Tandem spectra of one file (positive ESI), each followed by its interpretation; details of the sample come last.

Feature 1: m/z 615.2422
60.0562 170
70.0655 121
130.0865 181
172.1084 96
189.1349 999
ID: Low-mass fragments fit 172.1084 C7H14N3O2+, 130.0865 C6H12NO2+, 70.0655 C4H8N+. tR 2.4 min.

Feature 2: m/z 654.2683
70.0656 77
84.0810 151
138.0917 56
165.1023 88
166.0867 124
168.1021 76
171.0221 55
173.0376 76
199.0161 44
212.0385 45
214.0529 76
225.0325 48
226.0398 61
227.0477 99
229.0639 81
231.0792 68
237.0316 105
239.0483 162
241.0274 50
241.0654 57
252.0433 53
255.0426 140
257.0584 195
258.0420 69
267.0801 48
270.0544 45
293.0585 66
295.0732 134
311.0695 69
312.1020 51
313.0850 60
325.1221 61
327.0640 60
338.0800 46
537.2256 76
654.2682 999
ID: Low-mass fragments fit 166.0867 C9H12NO2+, 165.1023 C9H13N2O+, 138.0917 C8H12NO+, 84.0810 C5H10N+, 70.0656 C4H8N+. tR 2.4 min.

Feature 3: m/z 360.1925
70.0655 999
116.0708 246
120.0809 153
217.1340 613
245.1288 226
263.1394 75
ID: [M+H]+ of C19H25N3O4; a weak lead is Pro-Phe-Pro, O=C(NC(Cc1ccccc1)C(=O)N1CCCC1C(=O)O)C1CCCN1 or something close to it. Class: Polypeptides. (p = 0.57). tR 2.4 min.
Peak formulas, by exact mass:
263.1394 C14H19N2O3+ (loss of C5H7NO)
245.1288 C14H17N2O2+
217.1340 C13H17N2O+
120.0809 C8H10N+
116.0708 C5H10NO2+
70.0655 C4H8N+
Structure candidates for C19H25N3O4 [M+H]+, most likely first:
Pro-Phe-Pro, O=C(NC(Cc1ccccc1)C(=O)N1CCCC1C(=O)O)C1CCCN1: 0.57
Phe-Pro-Pro, NC(Cc1ccccc1)C(=O)N1CCCC1C(=O)N1CCCC1C(=O)O: 0.05
none of these: 0.38

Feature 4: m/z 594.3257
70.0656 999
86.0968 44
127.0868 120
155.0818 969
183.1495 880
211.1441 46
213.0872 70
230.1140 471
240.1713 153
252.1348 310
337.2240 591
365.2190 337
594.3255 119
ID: [M+H]+ of C27H43N7O8; a weak lead is CCC(C)C(NC(=O)C1CCCN1C(=O)CNC(=O)C1CCCN1)C(=O)N1CCCC1C(=O)NC(CC(N)=O)C(=O)O or something close to it. (p = 0.60). tR 2.4 min.
Peak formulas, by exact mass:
594.3255 C27H44N7O8+ precursor
365.2190 C18H29N4O4+
337.2240 C17H29N4O3+
252.1348 C12H18N3O3+
240.1713 C12H22N3O2+
230.1140 C9H16N3O4+
213.0872 C9H13N2O4+
211.1441 C11H19N2O2+
183.1495 C10H19N2O+
155.0818 C7H11N2O2+
127.0868 C6H11N2O+
86.0968 C5H12N+
70.0656 C4H8N+
Structure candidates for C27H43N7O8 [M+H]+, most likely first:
CCC(C)C(NC(=O)C1CCCN1C(=O)CNC(=O)C1CCCN1)C(=O)N1CCCC1C(=O)NC(CC(N)=O)C(=O)O: 0.60
none of these: 0.40

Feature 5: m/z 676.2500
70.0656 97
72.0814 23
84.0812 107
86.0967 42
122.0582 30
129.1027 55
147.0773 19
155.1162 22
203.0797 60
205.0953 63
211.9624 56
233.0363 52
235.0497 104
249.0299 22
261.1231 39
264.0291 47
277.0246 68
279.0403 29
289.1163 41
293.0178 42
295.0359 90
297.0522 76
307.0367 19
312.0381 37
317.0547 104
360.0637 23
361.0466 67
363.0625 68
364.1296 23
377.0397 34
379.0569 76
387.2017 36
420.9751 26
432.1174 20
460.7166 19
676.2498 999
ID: Low-mass fragments fit 129.1027 C6H13N2O+, 86.0967 C5H12N+, 84.0812 C5H10N+, 70.0656 C4H8N+. tR 2.4 min.

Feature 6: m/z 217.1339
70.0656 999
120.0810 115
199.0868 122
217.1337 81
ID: Ion C13H17N2O+, likely [M+H]+ of C13H16N2O; structure open. (p = 0.87). tR 2.4 min.
Peak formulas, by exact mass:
217.1337 C13H17N2O+ precursor
120.0810 C8H10N+ (loss of C5H7NO)
70.0656 C4H8N+

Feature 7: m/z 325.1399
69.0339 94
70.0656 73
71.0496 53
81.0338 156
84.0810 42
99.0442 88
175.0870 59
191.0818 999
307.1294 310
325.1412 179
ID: [M+H]+ of C15H20N2O6, probably Quinoxalinedione + 2Methyl +, Cc1cc2[nH]c(=O)c(=O)n(CC(O)C(O)C(O)CO)c2cc1C. (p = 0.84). tR 2.5 min.
Peak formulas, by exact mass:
325.1412 C15H21N2O6+ precursor
307.1294 C15H19N2O5+ (loss of H2O)
191.0818 C10H11N2O2+
175.0870 C10H11N2O+
99.0442 C5H7O2+
84.0810 C5H10N+
81.0338 C5H5O+
71.0496 C4H7O+
70.0656 C4H8N+
69.0339 C4H5O+
Structure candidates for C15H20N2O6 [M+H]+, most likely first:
Quinoxalinedione + 2Methyl +, Cc1cc2[nH]c(=O)c(=O)n(CC(O)C(O)C(O)CO)c2cc1C: 0.84
none of these: 0.16

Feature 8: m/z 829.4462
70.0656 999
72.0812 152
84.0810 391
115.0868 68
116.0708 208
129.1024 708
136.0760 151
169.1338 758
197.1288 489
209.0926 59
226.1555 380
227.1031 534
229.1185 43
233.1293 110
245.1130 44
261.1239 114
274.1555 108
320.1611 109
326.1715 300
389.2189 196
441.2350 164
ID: Low-mass fragments fit 169.1338 C9H17N2O+, 136.0760 C8H10NO+, 129.1024 C6H13N2O+, 116.0708 C5H10NO2+, 115.0868 C5H11N2O+, 84.0810 C5H10N+, 72.0812 C4H10N+, 70.0656 C4H8N+. tR 2.5 min.

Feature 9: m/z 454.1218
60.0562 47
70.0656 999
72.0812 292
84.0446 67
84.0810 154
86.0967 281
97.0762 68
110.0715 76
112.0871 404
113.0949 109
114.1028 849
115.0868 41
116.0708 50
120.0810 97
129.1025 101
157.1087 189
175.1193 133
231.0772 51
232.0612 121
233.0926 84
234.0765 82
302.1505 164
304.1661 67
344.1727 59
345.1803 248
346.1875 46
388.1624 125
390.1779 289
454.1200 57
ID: Formula candidates: C18H24N5O5S2+ (100% of fragment height). Low-mass fragments fit 157.1087 C6H13N4O+, 129.1025 C6H13N2O+, 120.0810 C8H10N+, 114.1028 C5H12N3+, 112.0871 C5H10N3+, 110.0715 C5H8N3+, 97.0762 C5H9N2+, 86.0967 C5H12N+, 84.0810 C5H10N+, 84.0446 C4H6NO+, 72.0812 C4H10N+, 70.0656 C4H8N+. tR 2.6 min.

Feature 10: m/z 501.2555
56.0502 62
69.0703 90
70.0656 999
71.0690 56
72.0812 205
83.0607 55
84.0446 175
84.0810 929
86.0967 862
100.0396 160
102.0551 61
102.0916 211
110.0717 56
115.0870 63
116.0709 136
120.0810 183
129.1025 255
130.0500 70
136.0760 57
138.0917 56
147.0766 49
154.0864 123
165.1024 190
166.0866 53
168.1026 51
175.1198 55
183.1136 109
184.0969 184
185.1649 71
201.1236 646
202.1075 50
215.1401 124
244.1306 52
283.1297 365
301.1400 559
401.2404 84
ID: Formula candidates: C22H37N4O9+ (97% of fragment height). Low-mass fragments fit 168.1026 C9H14NO2+, 166.0866 C9H12NO2+, 165.1024 C9H13N2O+, 154.0864 C8H12NO2+, 138.0917 C8H12NO+, 136.0760 C8H10NO+, 130.0500 C5H8NO3+, 129.1025 C6H13N2O+, 120.0810 C8H10N+, 116.0709 C5H10NO2+, 115.0870 C5H11N2O+, 110.0717 C5H8N3+, 102.0916 C5H12NO+, 102.0551 C4H8NO2+, 100.0396 C4H6NO2+, 86.0967 C5H12N+, 84.0810 C5H10N+, 84.0446 C4H6NO+, 83.0607 C4H7N2+, 72.0812 C4H10N+, 70.0656 C4H8N+, 69.0703 C5H9+. tR 2.6 min.

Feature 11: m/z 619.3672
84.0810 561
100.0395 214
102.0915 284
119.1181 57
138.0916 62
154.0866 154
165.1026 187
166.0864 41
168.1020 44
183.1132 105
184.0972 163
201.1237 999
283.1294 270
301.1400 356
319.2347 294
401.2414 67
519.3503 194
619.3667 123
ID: Tentatively Desferrioxamine G1, NCCCCCN(O)C(=O)CCC(O)=NCCCCCN(O)C(=O)CCC(O)=NCCCCCN(O)C(=O)CCC(=O)O (C27H50N6O10, [M+H]+). Class: Fatty Acyls. (p = 0.60). tR 2.6 min.
Peak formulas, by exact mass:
619.3667 C27H51N6O10+ precursor
519.3503 C23H47N6O7+
319.2347 C14H31N4O4+
301.1400 C13H21N2O6+
283.1294 C13H19N2O5+
201.1237 C9H17N2O3+
184.0972 C9H14NO3+
183.1132 C9H15N2O2+
168.1020 C9H14NO2+
166.0864 C9H12NO2+
165.1026 C9H13N2O+
154.0866 C8H12NO2+
138.0916 C8H12NO+
119.1181 C5H15N2O+
102.0915 C5H12NO+
100.0395 C4H6NO2+
84.0810 C5H10N+
Structure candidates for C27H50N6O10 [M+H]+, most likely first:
Desferrioxamine G1, NCCCCCN(O)C(=O)CCC(O)=NCCCCCN(O)C(=O)CCC(O)=NCCCCCN(O)C(=O)CCC(=O)O: 0.60
none of these: 0.40

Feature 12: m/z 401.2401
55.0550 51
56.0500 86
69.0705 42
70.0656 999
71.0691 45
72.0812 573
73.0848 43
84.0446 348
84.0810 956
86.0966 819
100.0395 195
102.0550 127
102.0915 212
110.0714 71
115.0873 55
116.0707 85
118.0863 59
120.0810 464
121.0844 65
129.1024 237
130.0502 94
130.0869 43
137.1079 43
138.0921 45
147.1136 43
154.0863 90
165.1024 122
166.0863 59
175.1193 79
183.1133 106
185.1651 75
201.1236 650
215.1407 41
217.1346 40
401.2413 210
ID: Best ion formula, uncertain: C18H33N4O6+. This spectrum alone may not be enough to confirm it. (p = 0.55). tR 2.6 min.
Peak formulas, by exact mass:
401.2413 C18H33N4O6+ precursor
217.1346 C13H17N2O+
201.1236 C9H17N2O3+
185.1651 C10H21N2O+
183.1133 C9H15N2O2+
175.1193 C6H15N4O2+
166.0863 C9H12NO2+
165.1024 C9H13N2O+
154.0863 C8H12NO2+
147.1136 C6H15N2O2+
138.0921 C8H12NO+
137.1079 C8H13N2+
130.0869 C6H12NO2+
130.0502 C5H8NO3+
129.1024 C6H13N2O+
120.0810 C8H10N+
118.0863 C5H12NO2+
116.0707 C5H10NO2+
115.0873 C5H11N2O+
110.0714 C5H8N3+
102.0915 C5H12NO+
102.0550 C4H8NO2+
100.0395 C4H6NO2+
86.0966 C5H12N+
84.0810 C5H10N+
84.0446 C4H6NO+
72.0812 C4H10N+
70.0656 C4H8N+
69.0705 C5H9+
56.0500 C3H6N+
55.0550 C4H7+

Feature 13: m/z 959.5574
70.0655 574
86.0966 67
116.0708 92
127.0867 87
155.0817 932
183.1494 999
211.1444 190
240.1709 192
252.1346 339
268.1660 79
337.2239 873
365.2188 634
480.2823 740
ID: Ion C46H75N10O12+, likely [2M+H]+ of C23H37N5O6; structure open. Another ion of the same compound would help confirm this. (p = 0.78). tR 2.6 min.
Peak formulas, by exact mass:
365.2188 C18H29N4O4+
337.2239 C17H29N4O3+
268.1660 C13H22N3O3+
252.1346 C12H18N3O3+
240.1709 C12H22N3O2+
211.1444 C11H19N2O2+
183.1494 C10H19N2O+
155.0817 C7H11N2O2+
127.0867 C6H11N2O+
116.0708 C5H10NO2+
86.0966 C5H12N+
70.0655 C4H8N+

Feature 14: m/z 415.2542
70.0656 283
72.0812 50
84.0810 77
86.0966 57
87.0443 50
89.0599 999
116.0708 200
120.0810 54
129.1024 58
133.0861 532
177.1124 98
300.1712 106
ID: Low-mass fragments fit 133.0861 C6H13O3+, 129.1024 C6H13N2O+, 120.0810 C8H10N+, 116.0708 C5H10NO2+, 89.0599 C4H9O2+, 86.0966 C5H12N+, 84.0810 C5H10N+, 70.0656 C4H8N+. tR 2.6 min.

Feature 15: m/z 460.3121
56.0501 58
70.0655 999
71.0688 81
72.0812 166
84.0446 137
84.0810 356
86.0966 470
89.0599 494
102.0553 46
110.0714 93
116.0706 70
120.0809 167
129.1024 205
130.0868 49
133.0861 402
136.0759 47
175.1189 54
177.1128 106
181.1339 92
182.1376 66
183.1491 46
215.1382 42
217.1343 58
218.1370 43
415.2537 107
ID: Best ion formula, uncertain: C20H46NO10+. A better scan would help confirm this. (p = 0.87). tR 2.7 min.
Peak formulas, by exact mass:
415.2537 C18H39O10+ (loss of C2H7N)
177.1128 C8H17O4+
133.0861 C6H13O3+
89.0599 C4H9O2+

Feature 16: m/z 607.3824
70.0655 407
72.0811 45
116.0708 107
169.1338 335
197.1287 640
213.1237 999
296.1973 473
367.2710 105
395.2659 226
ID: [M+H]+ of C30H50N6O7; a weak lead is CC(C)C(NC(=O)C1CCCN1)C(=O)NC(C(=O)NC(C(=O)N1CCCC1C(=O)N1CCCC1C(=O)O)C(C)C)C(C)C or something close to it. (p = 0.62). tR 2.7 min.
Peak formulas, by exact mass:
395.2659 C20H35N4O4+
367.2710 C19H35N4O3+
296.1973 C15H26N3O3+
213.1237 C10H17N2O3+
197.1287 C10H17N2O2+
169.1338 C9H17N2O+
116.0708 C5H10NO2+
72.0811 C4H10N+
70.0655 C4H8N+
Structure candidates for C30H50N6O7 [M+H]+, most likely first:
CC(C)C(NC(=O)C1CCCN1)C(=O)NC(C(=O)NC(C(=O)N1CCCC1C(=O)N1CCCC1C(=O)O)C(C)C)C(C)C: 0.62
none of these: 0.38

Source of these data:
Study organism: Bacteria
MS platform: Q Exactive
Preparation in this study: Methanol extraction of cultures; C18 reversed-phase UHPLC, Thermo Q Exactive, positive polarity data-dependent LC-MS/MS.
Sample metadata: strain: JB182
Title: Cheese culture extracts 20190516
Accession: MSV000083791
